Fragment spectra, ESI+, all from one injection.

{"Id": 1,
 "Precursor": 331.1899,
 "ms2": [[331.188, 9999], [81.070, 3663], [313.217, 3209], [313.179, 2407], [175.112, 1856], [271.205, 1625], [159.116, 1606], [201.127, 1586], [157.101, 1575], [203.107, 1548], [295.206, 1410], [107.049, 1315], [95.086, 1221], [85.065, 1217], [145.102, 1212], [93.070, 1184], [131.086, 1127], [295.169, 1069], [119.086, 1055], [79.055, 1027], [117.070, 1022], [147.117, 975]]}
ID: Mass differences fit H2O to 313.179, 2 H2O to 295.169. Small ions: 157.101 C12H13+, 147.117 C11H15+, 145.102 C11H13+, 131.086 C10H11+, 119.086 C9H11+, 117.070 C9H9+, 107.049 C7H7O+, 95.086 C7H11+, 93.070 C7H9+, 85.065 C5H9O+, 81.070 C6H9+, 79.055 C6H7+. It comes off at 279 s.

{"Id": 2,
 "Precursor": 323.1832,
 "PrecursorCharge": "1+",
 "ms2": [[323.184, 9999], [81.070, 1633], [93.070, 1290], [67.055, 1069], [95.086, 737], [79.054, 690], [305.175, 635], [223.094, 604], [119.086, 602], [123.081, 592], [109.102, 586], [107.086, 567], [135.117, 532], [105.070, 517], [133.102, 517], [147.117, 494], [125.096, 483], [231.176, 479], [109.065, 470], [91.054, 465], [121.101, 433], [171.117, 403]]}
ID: Formula candidates: C16H28NaO5+ (86% of fragment height). Small ions: 171.117 C13H15+, 147.117 C11H15+, 135.117 C10H15+, 133.102 C10H13+, 125.096 C8H13O+, 123.081 C8H11O+, 119.086 C9H11+, 109.065 C7H9O+, 107.086 C8H11+, 105.070 C8H9+, 95.086 C7H11+, 93.070 C7H9+, 91.054 C7H7+, 81.070 C6H9+, 79.054 C6H7+, 67.055 C5H7+. Commonly read as 91.054 (benzyl or tropylium), though other structures fit. It comes off at 279 s.

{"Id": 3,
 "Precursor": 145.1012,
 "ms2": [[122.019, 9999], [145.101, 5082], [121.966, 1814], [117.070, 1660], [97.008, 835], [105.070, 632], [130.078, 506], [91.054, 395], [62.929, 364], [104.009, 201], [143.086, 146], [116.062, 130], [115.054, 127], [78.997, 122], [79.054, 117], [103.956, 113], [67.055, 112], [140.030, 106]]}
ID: Composition C11H13+; not identified further. Some main peaks are unassigned, so the spectrum may be mixed. It comes off at 280 s.

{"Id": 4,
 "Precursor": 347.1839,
 "ms2": [[347.183, 9999, "C18H28NaO5+ (precursor)"], [81.070, 1233, "C6H9+"], [329.173, 942, "C18H26NaO4+ (loss of H2O)"], [109.065, 815, "C7H9O+"], [147.081, 807, "C10H11O+"], [91.054, 803, "C7H7+"], [97.065, 786, "C6H9O+"], [107.086, 753, "C8H11+"], [107.049, 740, "C7H7O+"], [93.070, 739, "C7H9+"], [95.086, 734, "C7H11+"], [109.101, 713, "C8H13+"], [67.055, 677, "C5H7+"], [57.034, 591, "C3H5O+"], [159.013, 591], [102.876, 587], [121.065, 577, "C8H9O+"], [119.086, 573, "C9H11+"], [211.113, 572], [68.925, 459], [60.084, 431], [59.065, 410]]}
ID: Best ion formula, uncertain: C18H28NaO5+. This scan alone may not settle the call. Estimated probability 0.70. It comes off at 281 s.

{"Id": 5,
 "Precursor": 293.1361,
 "ms2": [[151.112, 9999, "C10H15O+"], [293.135, 9375, "C14H22NaO5+ (precursor)"], [275.200, 8172], [95.085, 5152, "C7H11+"], [95.049, 5134, "C6H7O+"], [81.070, 4637, "C6H9+"], [107.085, 4227, "C8H11+"], [137.096, 3890, "C9H13O+"], [149.096, 3368, "C10H13O+"], [93.070, 3355, "C7H9+"], [163.112, 3127, "C11H15O+"], [220.177, 2715], [153.091, 2710, "C9H13O2+"], [121.101, 2668], [133.101, 2618, "C10H13+"], [119.086, 2536, "C9H11+"], [71.086, 2511, "C5H11+"], [165.128, 2449, "C11H17O+"], [67.055, 2436, "C5H7+"], [55.055, 2433, "C4H7+"], [165.091, 2373, "C10H13O2+"], [145.101, 2311, "C11H13+"]]}
ID: Best ion formula, uncertain: C14H22NaO5+. This scan alone may not settle the call. Estimated probability 0.72. It comes off at 282 s.

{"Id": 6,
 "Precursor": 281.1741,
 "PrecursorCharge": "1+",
 "ms2": [[263.182, 9999], [221.134, 6858], [197.132, 6339, "C15H17+ (loss of CH8O4)"], [225.127, 5311], [197.096, 4716, "C14H13O+ (loss of C2H12O3)"], [237.163, 4577], [81.070, 4556, "C6H9+"], [111.044, 4334, "C6H7O2+"], [169.101, 4111, "C13H13+"], [95.085, 4079, "C7H11+"], [67.055, 3854, "C5H7+"], [133.102, 3759, "C10H13+"], [119.086, 3668, "C9H11+"], [183.117, 3639, "C14H15+ (loss of C2H10O4)"], [107.085, 3605, "C8H11+"], [123.080, 3419, "C8H11O+"], [79.054, 3392, "C6H7+"], [195.117, 3377, "C15H15+ (loss of CH10O4)"], [143.085, 3233, "C11H11+"], [121.101, 3188], [171.117, 2879, "C13H15+"], [209.133, 2863, "C16H17+ (loss of H8O4)"]]}
ID: Best ion formula, uncertain: C16H25O4+. Another ion of the same compound would help confirm this. Estimated probability 0.85. It comes off at 284 s.

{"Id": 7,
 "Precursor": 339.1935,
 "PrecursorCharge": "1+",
 "ms2": [[339.194, 9999, "C20H28NaO3+ (precursor)"], [265.180, 3415, "C16H25O3+ (loss of C4H3Na)"], [107.085, 1714, "C8H11+"], [81.070, 1595, "C6H9+"], [95.086, 1521, "C7H11+"], [247.169, 1274, "C16H23O2+ (loss of C4H5NaO)"], [71.049, 1272, "C4H7O+"], [303.158, 1269], [121.101, 1268], [105.070, 1207, "C8H9+"], [219.174, 1178, "C15H23O+"], [57.034, 1094, "C3H5O+"], [119.086, 1072, "C9H11+"], [83.086, 1060, "C6H11+"], [111.080, 1014, "C7H11O+"], [125.096, 901, "C8H13O+"], [231.060, 875], [149.096, 839, "C10H13O+"], [137.096, 837, "C9H13O+"], [135.080, 786, "C9H11O+"], [109.102, 780, "C8H13+"], [55.018, 779, "C3H3O+"]]}
ID: Likely formula C20H28O3 ([M+Na]+, ion C20H28NaO3+). Estimated probability 0.80. It comes off at 287 s.

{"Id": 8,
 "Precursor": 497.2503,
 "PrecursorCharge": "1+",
 "ms2": [[325.237, 9999, "C19H33O4+"], [155.107, 6191, "C9H15O2+"], [141.128, 3972, "C9H17O+"], [113.096, 2688, "C7H13O+"], [223.205, 2588, "C15H27O+"], [251.201, 2051, "C16H27O2+"], [81.070, 2030, "C6H9+"], [121.101, 1946], [85.101, 1698, "C6H13+"], [135.117, 1648, "C10H15+"], [139.111, 1614, "C9H15O+"], [95.085, 1565, "C7H11+"], [109.101, 1518, "C8H13+"], [98.984, 1211, "H4O4P+"], [173.021, 1183, "C3H10O6P+"], [205.195, 1082, "C15H25+"], [123.117, 956, "C9H15+"], [125.096, 669, "C8H13O+"], [93.070, 635, "C7H9+"], [79.054, 630, "C6H7+"], [233.189, 596, "C16H25O+"], [67.055, 568, "C5H7+"]]}
ID: A weak lead: LPG 16:2;O, C22H41O10P, [M+H]+. Estimated probability 0.76. It comes off at 288 s.

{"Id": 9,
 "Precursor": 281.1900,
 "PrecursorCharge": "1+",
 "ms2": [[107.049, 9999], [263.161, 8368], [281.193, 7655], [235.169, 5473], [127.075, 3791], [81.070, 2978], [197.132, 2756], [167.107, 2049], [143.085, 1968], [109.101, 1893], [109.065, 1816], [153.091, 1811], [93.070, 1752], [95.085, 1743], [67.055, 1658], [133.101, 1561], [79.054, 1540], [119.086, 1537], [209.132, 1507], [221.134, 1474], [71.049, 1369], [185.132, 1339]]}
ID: Small ions: 143.085 C11H11+, 133.101 C10H13+, 119.086 C9H11+, 109.101 C8H13+, 109.065 C7H9O+, 107.049 C7H7O+, 95.085 C7H11+, 93.070 C7H9+, 81.070 C6H9+, 79.054 C6H7+, 71.049 C4H7O+, 67.055 C5H7+. It comes off at 288 s.

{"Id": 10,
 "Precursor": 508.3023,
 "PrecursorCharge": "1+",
 "ms2": [[184.073, 9999, "C5H15NO4P+"], [104.107, 6601, "C5H14NO+"], [508.304, 1557, "C24H47NO8P+ (precursor)"], [86.097, 1446, "C5H12N+"], [367.247, 532], [293.211, 512, "C18H29O3+"], [60.081, 449, "C3H10N+"], [125.000, 394], [356.966, 278], [282.110, 220], [318.208, 208]]}
ID: Likely formula C24H46NO8P ([M+H]+, ion C24H47NO8P+). Estimated probability 0.85. It comes off at 290 s.

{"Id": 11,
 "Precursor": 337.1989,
 "ms2": [[337.199, 9999, "C17H30NaO5+ (precursor)"], [95.085, 1626, "C7H11+"], [319.226, 1620], [67.054, 1027, "C5H7+"], [319.191, 1024], [93.070, 1023, "C7H9+"], [81.070, 889, "C6H9+"], [119.086, 702, "C9H11+"], [69.070, 666, "C5H9+"], [194.908, 564], [235.750, 562], [57.070, 519, "C4H9+"], [60.974, 493]]}
ID: Best ion formula, uncertain: C17H30NaO5+. Another ion of the same compound would help confirm this. Estimated probability 0.81. It comes off at 292 s.

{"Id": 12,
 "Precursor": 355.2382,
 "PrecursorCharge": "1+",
 "ms2": [[159.117, 9999, "C12H15+"], [124.076, 8710, "C7H10NO+"], [185.133, 8442, "C14H17+"], [98.060, 6230, "C5H8NO+"], [355.239, 3581, "C22H31N2O2+ (precursor)"], [112.076, 3081, "C6H10NO+"], [270.185, 2676, "C18H24NO+ (loss of C4H7NO)"], [157.101, 1578, "C12H13+"], [209.128, 1575, "C11H17N2O2+"], [86.060, 1361, "C4H8NO+"], [98.097, 1345, "C6H12N+"], [119.086, 1150, "C9H11+"], [337.178, 908], [129.070, 894, "C10H9+"], [145.101, 724, "C11H13+"], [67.055, 619, "C5H7+"], [143.086, 543, "C11H11+"], [95.085, 528, "C7H11+"], [81.070, 468, "C6H9+"], [70.065, 441, "C4H8N+"], [171.118, 440], [95.049, 415, "C6H7O+"]]}
ID: Best ion formula, uncertain: C22H31N2O2+. This scan alone may not settle the call. Estimated probability 0.76. It comes off at 295 s.

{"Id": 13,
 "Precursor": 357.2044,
 "ms2": [[357.204, 9999, "C20H30NaO4+ (precursor)"], [339.193, 6611, "C20H28NaO3+ (loss of H2O)"], [243.216, 1465], [321.181, 965], [339.230, 947], [95.085, 936, "C7H11+"], [93.070, 879, "C7H9+"], [119.085, 802, "C9H11+"], [131.086, 793, "C10H11+"], [242.210, 692], [81.070, 644, "C6H9+"], [109.101, 630, "C8H13+"], [67.054, 598, "C5H7+"], [79.054, 583, "C6H7+"], [109.065, 546, "C7H9O+"], [135.081, 482, "C9H11O+"], [195.888, 456], [72.970, 427]]}
ID: Best ion formula, uncertain: C20H30NaO4+. Another ion of the same compound would help confirm this. Estimated probability 0.62. It comes off at 296 s.

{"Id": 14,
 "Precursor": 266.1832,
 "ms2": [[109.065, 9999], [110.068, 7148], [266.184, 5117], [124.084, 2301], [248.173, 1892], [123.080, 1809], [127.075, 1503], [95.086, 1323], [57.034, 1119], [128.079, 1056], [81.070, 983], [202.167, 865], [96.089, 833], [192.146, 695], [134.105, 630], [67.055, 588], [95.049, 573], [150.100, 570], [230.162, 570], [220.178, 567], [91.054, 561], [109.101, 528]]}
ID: Best ion formula, uncertain: C16H25O3+. What was isolated is the M+1 isotope of that ion. Estimated probability 0.83. It comes off at 297 s.

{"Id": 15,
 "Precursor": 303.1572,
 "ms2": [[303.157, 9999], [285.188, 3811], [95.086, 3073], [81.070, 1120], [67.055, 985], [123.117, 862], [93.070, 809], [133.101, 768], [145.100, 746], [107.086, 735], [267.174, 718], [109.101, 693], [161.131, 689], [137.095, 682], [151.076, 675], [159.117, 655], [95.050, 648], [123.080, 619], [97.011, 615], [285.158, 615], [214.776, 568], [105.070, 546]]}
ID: Small ions: 159.117 C12H15+, 133.101 C10H13+, 123.117 C9H15+, 123.080 C8H11O+, 109.101 C8H13+, 107.086 C8H11+, 105.070 C8H9+, 95.086 C7H11+, 95.050 C6H7O+, 93.070 C7H9+, 81.070 C6H9+, 67.055 C5H7+. It comes off at 298 s.

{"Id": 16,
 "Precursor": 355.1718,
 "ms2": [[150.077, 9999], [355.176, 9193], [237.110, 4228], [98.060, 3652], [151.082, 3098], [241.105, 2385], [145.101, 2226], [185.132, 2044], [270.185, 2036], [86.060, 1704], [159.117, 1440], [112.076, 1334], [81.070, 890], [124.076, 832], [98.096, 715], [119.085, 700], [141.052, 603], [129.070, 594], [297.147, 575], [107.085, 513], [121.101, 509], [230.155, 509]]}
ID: Small ions: 159.117 C12H15+, 150.077 C6H8N5+, 145.101 C11H13+, 129.070 C10H9+, 124.076 C7H10NO+, 119.085 C9H11+, 112.076 C6H10NO+, 107.085 C8H11+, 98.096 C6H12N+, 98.060 C5H8NO+, 86.060 C4H8NO+, 81.070 C6H9+. It comes off at 300 s.

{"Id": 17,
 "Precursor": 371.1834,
 "ms2": [[371.182, 9999, "C20H28NaO5+ (precursor)"], [327.194, 337, "C19H28NaO3+ (loss of CO2)"], [95.049, 290, "C6H7O+"], [93.070, 284, "C7H9+"], [177.089, 258, "C9H14NaO2+"], [81.070, 239, "C6H9+"], [105.070, 237, "C8H9+"], [157.101, 226, "C12H13+"], [135.117, 209, "C10H15+"], [131.950, 206], [149.096, 203, "C10H13O+"], [190.790, 200], [311.917, 188], [310.782, 187]]}
ID: Best ion formula, uncertain: C20H28NaO5+. Estimated probability 0.76. It comes off at 300 s.

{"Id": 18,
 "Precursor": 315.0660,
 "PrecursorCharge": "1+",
 "ms2": [[315.066, 9999, "C15H16NaO4S+ (precursor)"], [297.184, 8756], [145.102, 6871, "C11H13+"], [131.085, 6801, "C10H11+"], [129.070, 6516, "C10H9+"], [81.070, 5761, "C6H9+"], [159.080, 5747, "C11H11O+"], [91.054, 5744, "C7H7+"], [157.101, 5586, "C12H13+"], [143.085, 5375, "C11H11+"], [119.085, 5228, "C9H11+"], [117.070, 5028, "C9H9+"], [93.070, 5014, "C7H9+"], [95.086, 4743, "C7H11+"], [135.080, 4452, "C9H11O+"], [181.101, 4403, "C14H13+"], [169.101, 4371, "C13H13+"], [57.034, 4248, "C3H5O+"], [67.055, 4087, "C5H7+"], [107.085, 3981, "C8H11+"], [147.081, 3851, "C10H11O+"], [97.065, 3732, "C6H9O+"]]}
ID: Composition C15H16NaO4S+; not identified further. Another ion of the same compound would help confirm this. Estimated probability 0.93. It comes off at 303 s.

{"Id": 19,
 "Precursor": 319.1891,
 "ms2": [[319.188, 9999, "C17H28NaO4+ (precursor)"], [301.216, 1571], [93.070, 1095, "C7H9+"], [149.096, 1034, "C10H13O+"], [81.070, 931, "C6H9+"], [145.101, 867, "C11H13+"], [301.179, 849], [119.086, 845, "C9H11+"], [151.037, 790, "C6H8NaO3+"], [83.049, 756, "C5H7O+"], [107.086, 722, "C8H11+"], [121.101, 716], [79.054, 684, "C6H7+"], [147.117, 663, "C11H15+"], [91.054, 652, "C7H7+"], [97.065, 646, "C6H9O+"], [283.206, 635], [135.080, 630, "C9H11O+"], [67.055, 629, "C5H7+"], [133.101, 598, "C10H13+"], [141.128, 593, "C9H17O+"], [95.086, 539, "C7H11+"]]}
ID: Best ion formula, uncertain: C17H28NaO4+. Another ion of the same compound would help confirm this. Estimated probability 0.77. It comes off at 306 s.

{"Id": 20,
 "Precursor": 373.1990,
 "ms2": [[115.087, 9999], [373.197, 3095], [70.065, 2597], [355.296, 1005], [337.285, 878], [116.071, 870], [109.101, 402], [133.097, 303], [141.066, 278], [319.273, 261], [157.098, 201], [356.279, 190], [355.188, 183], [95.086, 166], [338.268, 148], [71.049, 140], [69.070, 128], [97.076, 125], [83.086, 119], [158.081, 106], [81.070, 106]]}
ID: Formula candidates: C18H25N6O3+ (67% of fragment height). Small ions: 116.071 C5H10NO2+, 115.087 C5H11N2O+, 70.065 C4H8N+. Commonly read as 70.065 (proline immonium), though other structures fit. It comes off at 310 s.

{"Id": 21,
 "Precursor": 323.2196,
 "ms2": [[323.219, 9999, "C17H32NaO4+ (precursor)"], [133.101, 1069, "C10H13+"], [95.086, 1026, "C7H11+"], [81.070, 993, "C6H9+"], [121.101, 687], [93.070, 656, "C7H9+"], [91.054, 616, "C7H7+"], [109.101, 592, "C8H13+"], [69.070, 586, "C5H9+"], [231.174, 444, "C16H23O+ (loss of CH9NaO3)"], [119.085, 408, "C9H11+"], [135.116, 393], [175.113, 389, "C12H15O+"], [123.081, 374, "C8H11O+"], [147.117, 370, "C11H15+"], [257.767, 354], [107.086, 345, "C8H11+"], [67.055, 336, "C5H7+"], [111.080, 316, "C7H11O+"], [132.878, 306], [83.085, 302, "C6H11+"], [70.990, 286]]}
ID: Best ion formula, uncertain: C17H32NaO4+. This spectrum alone may not be enough to confirm it. Estimated probability 0.55. It comes off at 311 s.

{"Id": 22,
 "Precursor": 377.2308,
 "ms2": [[377.230, 9999, "C20H34NaO5+ (precursor)"], [359.220, 1976, "C20H32NaO4+ (loss of H2O)"], [341.210, 1081], [303.230, 619, "C18H32NaO2+ (loss of C2H2O3)"], [95.086, 606, "C7H11+"], [105.070, 575, "C8H9+"], [81.070, 488, "C6H9+"], [359.259, 405], [113.095, 394, "C7H13O+"], [81.902, 363], [67.055, 342, "C5H7+"], [144.822, 336], [72.054, 295]]}
ID: Best ion formula, uncertain: C20H34NaO5+. This scan alone may not settle the call. Estimated probability 0.64. It comes off at 311 s.

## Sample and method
Source given for the study: environmental samples
Instrument: Q Exactive
This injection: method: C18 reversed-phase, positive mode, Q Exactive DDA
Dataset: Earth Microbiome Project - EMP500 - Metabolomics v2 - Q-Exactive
